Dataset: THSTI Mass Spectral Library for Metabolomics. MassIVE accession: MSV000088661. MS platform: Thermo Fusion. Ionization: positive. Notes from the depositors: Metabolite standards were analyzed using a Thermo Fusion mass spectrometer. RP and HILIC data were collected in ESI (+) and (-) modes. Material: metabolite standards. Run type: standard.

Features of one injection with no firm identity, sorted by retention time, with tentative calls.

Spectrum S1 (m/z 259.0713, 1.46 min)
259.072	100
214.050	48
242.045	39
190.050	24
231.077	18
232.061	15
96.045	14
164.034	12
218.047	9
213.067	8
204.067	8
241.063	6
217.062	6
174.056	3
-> Mass differences fit H2O to 241.063, C2H2O to 217.062, CH2O2 to 213.067. Fragments with one fitting formula: 96.045 C5H6NO+.

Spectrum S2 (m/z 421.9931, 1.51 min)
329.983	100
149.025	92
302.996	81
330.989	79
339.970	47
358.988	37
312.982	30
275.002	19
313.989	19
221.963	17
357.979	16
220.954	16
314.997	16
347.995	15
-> Likely inorganic or metal-containing ion. Estimated probability 0.65.

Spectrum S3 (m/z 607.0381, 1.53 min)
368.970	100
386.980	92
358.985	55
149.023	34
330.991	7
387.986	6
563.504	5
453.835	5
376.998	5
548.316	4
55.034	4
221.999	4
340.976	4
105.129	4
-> Likely inorganic or metal-containing ion. Estimated probability 0.65.

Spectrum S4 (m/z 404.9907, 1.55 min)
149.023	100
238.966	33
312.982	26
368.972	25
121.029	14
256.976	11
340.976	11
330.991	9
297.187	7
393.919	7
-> Mass differences fit 2 H2O to 368.972, CH2O2 + H2O to 340.976.

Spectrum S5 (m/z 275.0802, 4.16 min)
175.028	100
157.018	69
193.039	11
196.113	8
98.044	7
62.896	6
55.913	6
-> Likely metal adduct ion. Estimated probability 0.50.

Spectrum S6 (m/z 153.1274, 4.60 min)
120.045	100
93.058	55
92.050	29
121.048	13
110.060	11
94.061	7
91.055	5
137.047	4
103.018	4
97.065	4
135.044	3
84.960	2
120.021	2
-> Tentative composition C10H17O+. Much of the strong signal is not assigned to this ion.

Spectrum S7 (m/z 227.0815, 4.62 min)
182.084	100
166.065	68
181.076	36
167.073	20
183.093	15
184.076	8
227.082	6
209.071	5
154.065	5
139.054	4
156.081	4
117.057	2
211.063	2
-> Tentative composition C13H11N2O2+. This ion alone may not settle the call. Estimated probability 0.85.

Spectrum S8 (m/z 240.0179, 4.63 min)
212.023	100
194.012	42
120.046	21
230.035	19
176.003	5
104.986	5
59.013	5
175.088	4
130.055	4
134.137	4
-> Candidate ion formulas, none certain: C6H10NO7S+ 0.09.

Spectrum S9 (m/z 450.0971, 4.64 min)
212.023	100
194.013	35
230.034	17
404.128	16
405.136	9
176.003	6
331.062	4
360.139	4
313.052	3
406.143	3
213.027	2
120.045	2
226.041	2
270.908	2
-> Candidate ion formulas, none certain: C19H20N3O8S+ 0.54. Top candidate: [M+H]+ of C19H19N3O8S. Assuming C19H20N3O8S+: fragments: 212.023 C5H10NO6S+, 194.013 C5H8NO5S+, 176.003 C5H6NO4S+.

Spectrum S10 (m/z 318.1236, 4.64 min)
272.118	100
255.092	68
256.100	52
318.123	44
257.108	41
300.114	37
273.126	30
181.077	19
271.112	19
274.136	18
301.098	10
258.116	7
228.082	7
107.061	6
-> Fragment formulas: 274.136 C18H16N3+, 181.077 C12H9N2+. Tentative composition C19H16N3O2+.

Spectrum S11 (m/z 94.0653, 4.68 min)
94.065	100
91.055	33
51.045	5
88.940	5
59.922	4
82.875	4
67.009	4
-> Ion formula C6H8N+; adduct and structure open. This scan alone may not settle the call.

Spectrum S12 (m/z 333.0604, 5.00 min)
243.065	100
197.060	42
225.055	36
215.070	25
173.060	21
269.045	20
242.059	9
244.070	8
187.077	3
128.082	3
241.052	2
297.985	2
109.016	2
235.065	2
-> Candidate ion formulas, none certain: C10H14N4O7P+ 0.10.

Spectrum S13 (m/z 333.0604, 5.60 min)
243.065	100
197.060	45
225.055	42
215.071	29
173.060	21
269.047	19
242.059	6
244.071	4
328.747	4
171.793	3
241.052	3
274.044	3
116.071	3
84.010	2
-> Candidate ion formulas, none certain: C10H14N4O7P+ 0.12. Mass differences fit CH2O2 + H2O to 269.047.

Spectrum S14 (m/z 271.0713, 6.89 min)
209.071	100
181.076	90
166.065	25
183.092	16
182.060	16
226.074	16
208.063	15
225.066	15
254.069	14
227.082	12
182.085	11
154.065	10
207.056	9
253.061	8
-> Tentative composition C14H11N2O4+. The call may need more than this one scan.

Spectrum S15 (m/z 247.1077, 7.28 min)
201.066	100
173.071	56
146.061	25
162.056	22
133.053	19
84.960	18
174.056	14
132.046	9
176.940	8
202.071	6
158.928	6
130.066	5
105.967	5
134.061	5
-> Mass differences fit C2H6O to 201.066. Fragments with one fitting formula: 130.066 C9H8N+.

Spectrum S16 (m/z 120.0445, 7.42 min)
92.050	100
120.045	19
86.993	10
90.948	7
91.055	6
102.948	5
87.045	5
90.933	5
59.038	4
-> Ion formula C7H6NO+; adduct and structure open. Estimated probability 1.00.
Candidates for C7H7NO2 [M+H-H2O]+, with the chance of each: 2-Aminobenzoic acid, Nc1ccccc1C(=O)O 20%; something else 80%

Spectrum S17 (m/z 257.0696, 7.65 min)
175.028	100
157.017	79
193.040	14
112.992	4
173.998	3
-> Likely metal adduct ion. Estimated probability 0.52.

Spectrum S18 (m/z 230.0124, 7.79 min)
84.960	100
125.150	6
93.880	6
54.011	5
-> Likely inorganic or metal-containing ion. Estimated probability 0.65.

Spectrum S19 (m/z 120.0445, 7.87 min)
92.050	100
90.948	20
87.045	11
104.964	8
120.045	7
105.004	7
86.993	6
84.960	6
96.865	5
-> Ion formula C7H6NO+; adduct and structure open. Estimated probability 1.00.
Candidates for C7H7NO2 [M+H-H2O]+, with the chance of each: 2-Aminobenzoic acid, Nc1ccccc1C(=O)O 20%; something else 80%

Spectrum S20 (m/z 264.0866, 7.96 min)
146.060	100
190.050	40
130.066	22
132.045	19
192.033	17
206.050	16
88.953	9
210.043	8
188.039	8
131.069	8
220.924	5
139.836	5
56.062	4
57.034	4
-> Mass differences fit C5H8O4 to 132.045. Fragments with one fitting formula: 130.066 C9H8N+.

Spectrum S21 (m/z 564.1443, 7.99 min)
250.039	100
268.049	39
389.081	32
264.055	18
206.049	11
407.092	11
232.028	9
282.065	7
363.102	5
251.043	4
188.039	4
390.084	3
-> No confident match or formula.

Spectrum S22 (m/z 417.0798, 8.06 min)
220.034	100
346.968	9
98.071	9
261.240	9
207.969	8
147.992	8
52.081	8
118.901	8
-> Candidate ion formulas, none certain: C11H18N6NaO8S+ 0.16. Fragments with one fitting formula: 98.071 C4H8N3+.

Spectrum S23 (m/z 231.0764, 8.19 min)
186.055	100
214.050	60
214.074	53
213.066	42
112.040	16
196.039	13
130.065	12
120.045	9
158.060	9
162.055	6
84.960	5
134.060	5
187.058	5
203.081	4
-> Tentative composition C12H11N2O3+. This ion alone may not settle the call.

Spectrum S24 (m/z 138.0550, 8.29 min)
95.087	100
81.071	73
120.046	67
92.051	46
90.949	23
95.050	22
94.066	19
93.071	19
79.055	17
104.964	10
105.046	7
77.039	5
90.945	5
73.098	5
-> Peaks explained: 120.046 C7H6NO+, 95.050 C6H7O+, 94.066 C6H8N+, 92.051 C6H6N+, 79.055 C6H7+, 77.039 C6H5+. Ion formula C7H8NO2+; adduct and structure open. Much of the strong signal is not assigned to this ion.

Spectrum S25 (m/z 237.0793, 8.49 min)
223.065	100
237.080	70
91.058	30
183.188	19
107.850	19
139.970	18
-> Candidate ion formulas, none certain: C9H17O5S+ 0.44.

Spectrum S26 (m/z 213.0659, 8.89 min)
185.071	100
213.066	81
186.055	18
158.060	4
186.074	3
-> [M+H]+ of C12H8N2O2; best candidate, uncertain: 2-Amino-3H-phenoxazin-3-one, Nc1cc2nc3ccccc3oc-2cc1=O. This scan alone may not settle the call. Estimated probability 0.64.
Candidates for C12H8N2O2 [M+H]+, with the chance of each: 2-Amino-3H-phenoxazin-3-one, Nc1cc2nc3ccccc3oc-2cc1=O 64%; something else 36%

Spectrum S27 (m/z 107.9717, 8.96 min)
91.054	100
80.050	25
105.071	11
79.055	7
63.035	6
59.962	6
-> Unassigned.

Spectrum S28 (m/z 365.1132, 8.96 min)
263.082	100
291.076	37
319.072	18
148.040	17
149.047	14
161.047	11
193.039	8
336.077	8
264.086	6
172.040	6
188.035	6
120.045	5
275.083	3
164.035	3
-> Fragments: 172.040 C10H6NO2+, 148.040 C8H6NO2+. Tentative composition C20H17N2O5+.

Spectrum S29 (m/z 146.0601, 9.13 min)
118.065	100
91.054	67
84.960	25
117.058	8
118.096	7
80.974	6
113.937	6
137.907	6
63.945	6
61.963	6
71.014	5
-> Ion formula C9H8NO+; adduct and structure open. This scan alone may not settle the call. Estimated probability 0.98.
